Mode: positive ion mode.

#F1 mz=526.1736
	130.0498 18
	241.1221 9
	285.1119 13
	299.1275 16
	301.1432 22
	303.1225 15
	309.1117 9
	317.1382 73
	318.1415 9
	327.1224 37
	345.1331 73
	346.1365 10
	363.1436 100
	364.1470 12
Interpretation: Ion C24H32NO10S+, likely [M+H]+ of C24H31NO10S; structure open. Likely class: Carboxylic acids and derivatives. (p = 0.90). Eluted at 4.0 min.

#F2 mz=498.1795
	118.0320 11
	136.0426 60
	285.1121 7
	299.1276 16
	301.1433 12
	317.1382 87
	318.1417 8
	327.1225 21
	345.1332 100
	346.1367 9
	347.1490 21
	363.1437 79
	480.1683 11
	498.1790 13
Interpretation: Ion C23H32NO9S+, likely [M+H]+ of C23H31NO9S; structure open. (p = 0.85). Eluted at 4.0 min.

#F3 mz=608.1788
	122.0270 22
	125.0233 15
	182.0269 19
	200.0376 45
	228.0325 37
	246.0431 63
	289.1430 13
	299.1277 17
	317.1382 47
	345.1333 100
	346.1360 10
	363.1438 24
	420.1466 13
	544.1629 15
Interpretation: Best ion formula, uncertain: C26H35NNaO12S+. This ion alone may not settle the call. (p = 0.55). Eluted at 4.0 min.

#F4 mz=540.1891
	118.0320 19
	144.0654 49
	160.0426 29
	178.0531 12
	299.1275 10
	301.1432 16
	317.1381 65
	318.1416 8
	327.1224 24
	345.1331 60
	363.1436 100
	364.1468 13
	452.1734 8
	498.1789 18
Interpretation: Best ion formula, uncertain: C25H34NO10S+. (p = 0.90). Eluted at 4.0 min.

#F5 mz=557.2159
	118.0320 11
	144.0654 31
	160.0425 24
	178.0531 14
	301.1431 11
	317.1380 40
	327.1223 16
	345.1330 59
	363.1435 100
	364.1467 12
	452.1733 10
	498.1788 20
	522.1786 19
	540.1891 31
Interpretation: Best ion formula, uncertain: C25H37N2O10S+. (p = 0.88). Eluted at 4.0 min.

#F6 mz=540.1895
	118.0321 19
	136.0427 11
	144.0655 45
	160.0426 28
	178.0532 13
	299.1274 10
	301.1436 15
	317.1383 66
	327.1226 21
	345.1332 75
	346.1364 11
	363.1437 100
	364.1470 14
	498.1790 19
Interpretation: Best ion formula, uncertain: C25H34NO10S+. (p = 0.90). Eluted at 4.1 min.

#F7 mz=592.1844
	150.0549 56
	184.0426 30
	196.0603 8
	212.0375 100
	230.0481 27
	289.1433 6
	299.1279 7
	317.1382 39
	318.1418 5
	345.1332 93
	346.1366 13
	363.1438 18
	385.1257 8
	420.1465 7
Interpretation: Best ion formula, uncertain: C28H34NO11S+. This ion alone may not settle the call. (p = 0.74). Eluted at 4.2 min.

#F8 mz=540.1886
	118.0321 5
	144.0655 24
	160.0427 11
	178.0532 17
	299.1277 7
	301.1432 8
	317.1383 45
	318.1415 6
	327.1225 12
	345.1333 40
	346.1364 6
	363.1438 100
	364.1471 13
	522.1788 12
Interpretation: Best ion formula, uncertain: C25H34NO10S+. (p = 0.90). Eluted at 4.2 min.

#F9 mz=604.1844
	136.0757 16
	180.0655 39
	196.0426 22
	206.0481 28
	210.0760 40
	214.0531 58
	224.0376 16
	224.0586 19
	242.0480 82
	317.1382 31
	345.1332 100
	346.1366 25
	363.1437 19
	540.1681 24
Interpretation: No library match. Candidate ion formulas, none certain: C29H34NO11S+ (score 0.16, explains 100%). Neutral losses: CH2O2 + H2O to 540.1681. Eluted at 4.2 min.

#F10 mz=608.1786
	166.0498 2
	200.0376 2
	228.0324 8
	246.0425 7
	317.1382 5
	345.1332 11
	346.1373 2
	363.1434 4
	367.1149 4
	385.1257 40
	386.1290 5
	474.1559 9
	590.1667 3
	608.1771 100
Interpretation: Best ion formula, uncertain: C26H35NNaO12S+. This ion alone may not settle the call. (p = 0.62). Eluted at 4.2 min.

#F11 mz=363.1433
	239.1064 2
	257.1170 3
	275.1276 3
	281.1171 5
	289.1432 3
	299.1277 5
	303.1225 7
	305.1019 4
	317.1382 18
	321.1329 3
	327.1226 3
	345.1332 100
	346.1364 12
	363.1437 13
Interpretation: The ion is C19H23O7+. This scan alone may not settle the call. (p = 0.98). Eluted at 4.2 min.

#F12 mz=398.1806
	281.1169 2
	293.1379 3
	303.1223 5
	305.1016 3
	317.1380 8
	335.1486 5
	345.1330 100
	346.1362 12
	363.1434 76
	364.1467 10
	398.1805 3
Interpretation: Best ion formula, uncertain: C19H28NO8+. (p = 0.88). Eluted at 4.3 min.

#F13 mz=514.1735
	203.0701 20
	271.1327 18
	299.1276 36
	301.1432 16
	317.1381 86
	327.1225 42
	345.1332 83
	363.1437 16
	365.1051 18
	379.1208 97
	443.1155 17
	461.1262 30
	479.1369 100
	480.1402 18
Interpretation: Reads as metal adduct ion. (p = 0.59). Eluted at 4.3 min.

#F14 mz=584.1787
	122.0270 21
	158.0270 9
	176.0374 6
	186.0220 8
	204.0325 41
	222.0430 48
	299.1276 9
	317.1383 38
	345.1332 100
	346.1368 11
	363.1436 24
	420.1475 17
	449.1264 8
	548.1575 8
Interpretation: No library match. Candidate ion formulas, none certain: C26H34NO12S+ (score 0.16, explains 100%). Eluted at 4.3 min.

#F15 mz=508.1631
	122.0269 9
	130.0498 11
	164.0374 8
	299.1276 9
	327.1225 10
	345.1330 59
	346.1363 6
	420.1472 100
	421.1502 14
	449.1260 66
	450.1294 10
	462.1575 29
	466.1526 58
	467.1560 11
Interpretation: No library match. Formula: undetermined. Neutral losses: C2H2O to 466.1526, CH2O2 to 462.1575. Fragments with one fitting formula: 130.0498 C5H8NO3+. Eluted at 4.4 min.

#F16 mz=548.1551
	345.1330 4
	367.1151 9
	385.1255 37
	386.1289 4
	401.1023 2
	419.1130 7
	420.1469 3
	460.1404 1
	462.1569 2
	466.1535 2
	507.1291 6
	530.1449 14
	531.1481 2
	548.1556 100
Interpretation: Ion C24H31NNaO10S+, likely [M+Na]+ of C24H31NO10S; structure open. (p = 0.89). Eluted at 4.4 min.

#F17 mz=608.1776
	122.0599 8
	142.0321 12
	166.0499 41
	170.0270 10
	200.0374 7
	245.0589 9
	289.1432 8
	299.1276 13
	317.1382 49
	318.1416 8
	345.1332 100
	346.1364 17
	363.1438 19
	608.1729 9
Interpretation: Best ion formula, uncertain: C26H35NNaO12S+. This ion alone may not settle the call. (p = 0.83). Eluted at 4.4 min.

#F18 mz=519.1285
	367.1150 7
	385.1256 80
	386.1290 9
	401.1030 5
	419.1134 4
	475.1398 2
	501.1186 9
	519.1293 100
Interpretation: Ion C23H28NaO10S+, likely [M+Na]+ of C23H28O10S; structure open. This ion alone may not settle the call. (p = 0.77). Eluted at 4.4 min.

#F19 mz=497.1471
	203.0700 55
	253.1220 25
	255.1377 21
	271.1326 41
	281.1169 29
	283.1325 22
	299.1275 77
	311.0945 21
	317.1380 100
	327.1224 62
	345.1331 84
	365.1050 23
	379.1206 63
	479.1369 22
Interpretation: Ion C23H29O10S+, likely [M+H]+ of C23H28O10S; structure open. (p = 0.83). Eluted at 4.4 min.

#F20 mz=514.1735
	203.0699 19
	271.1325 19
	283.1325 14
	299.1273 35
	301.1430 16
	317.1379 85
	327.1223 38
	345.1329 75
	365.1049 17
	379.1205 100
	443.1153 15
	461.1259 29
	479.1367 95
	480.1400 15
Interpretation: Reads as metal adduct ion. (p = 0.59). Eluted at 4.4 min.

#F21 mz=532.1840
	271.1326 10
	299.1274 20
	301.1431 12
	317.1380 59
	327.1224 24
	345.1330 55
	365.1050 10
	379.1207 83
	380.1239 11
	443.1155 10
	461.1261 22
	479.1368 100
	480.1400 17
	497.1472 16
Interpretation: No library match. Candidate ion formulas, none certain: C27H34NO6S2+ (score 0.08, explains 100%). Neutral losses: H2O + NH3 to 497.1472. Eluted at 4.4 min.

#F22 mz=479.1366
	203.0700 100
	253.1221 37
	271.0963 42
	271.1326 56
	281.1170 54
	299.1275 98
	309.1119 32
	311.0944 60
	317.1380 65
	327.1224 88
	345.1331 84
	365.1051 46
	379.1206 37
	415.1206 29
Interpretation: Likely calcium adduct ion: CaC17H31N2O9S+. (p = 0.57). Eluted at 4.5 min.

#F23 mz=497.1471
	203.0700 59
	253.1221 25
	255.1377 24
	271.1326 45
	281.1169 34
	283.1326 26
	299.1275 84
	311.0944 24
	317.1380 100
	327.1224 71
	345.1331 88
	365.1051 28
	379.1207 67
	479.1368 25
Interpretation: Ion C23H29O10S+, likely [M+H]+ of C23H28O10S; structure open. (p = 0.83). Eluted at 4.5 min.

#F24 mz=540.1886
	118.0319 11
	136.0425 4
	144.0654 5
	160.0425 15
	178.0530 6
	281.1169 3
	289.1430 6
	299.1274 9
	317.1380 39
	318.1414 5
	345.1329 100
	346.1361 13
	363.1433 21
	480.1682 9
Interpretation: Ion C25H34NO10S+, likely [M+H]+ of C25H33NO10S; structure open. (p = 0.70). Eluted at 4.5 min.

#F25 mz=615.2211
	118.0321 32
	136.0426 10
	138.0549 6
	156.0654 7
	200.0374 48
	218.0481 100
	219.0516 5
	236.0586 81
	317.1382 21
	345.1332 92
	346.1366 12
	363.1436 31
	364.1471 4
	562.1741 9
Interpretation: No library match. Candidate ion formulas, none certain: C27H39N2O12S+ (score 0.14, explains 100%). Eluted at 4.6 min.

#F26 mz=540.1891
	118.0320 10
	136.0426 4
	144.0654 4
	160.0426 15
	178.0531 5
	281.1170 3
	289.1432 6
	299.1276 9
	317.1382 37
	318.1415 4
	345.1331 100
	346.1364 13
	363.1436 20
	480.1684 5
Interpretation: Ion C25H34NO10S+, likely [M+H]+ of C25H33NO10S; structure open. (p = 0.70). Eluted at 4.6 min.

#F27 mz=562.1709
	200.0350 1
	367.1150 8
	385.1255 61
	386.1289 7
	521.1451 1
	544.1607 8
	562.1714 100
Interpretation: Best ion formula, uncertain: C25H33NNaO10S+. This ion alone may not settle the call. (p = 0.88). Eluted at 4.6 min.

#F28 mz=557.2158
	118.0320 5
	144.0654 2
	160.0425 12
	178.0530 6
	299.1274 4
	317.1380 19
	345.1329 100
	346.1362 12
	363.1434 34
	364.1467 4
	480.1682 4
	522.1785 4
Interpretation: Best ion formula, uncertain: C25H37N2O10S+. (p = 0.88). Eluted at 4.6 min.

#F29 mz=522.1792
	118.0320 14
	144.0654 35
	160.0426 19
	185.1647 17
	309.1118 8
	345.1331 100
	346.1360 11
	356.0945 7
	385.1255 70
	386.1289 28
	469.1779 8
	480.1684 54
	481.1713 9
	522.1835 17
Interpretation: Best ion formula, uncertain: C25H32NO9S+. This ion alone may not settle the call. (p = 0.87). Eluted at 4.7 min.

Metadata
Organism or sample type: Streptomyces sp.
Mass spectrometer: Q Exactive
Method: C18 reversed phase, positive mode DDA, Q Exactive
Time: 14 days
Material: culture extract
Extract: methanol
Medium: ISP-2 agar
Study: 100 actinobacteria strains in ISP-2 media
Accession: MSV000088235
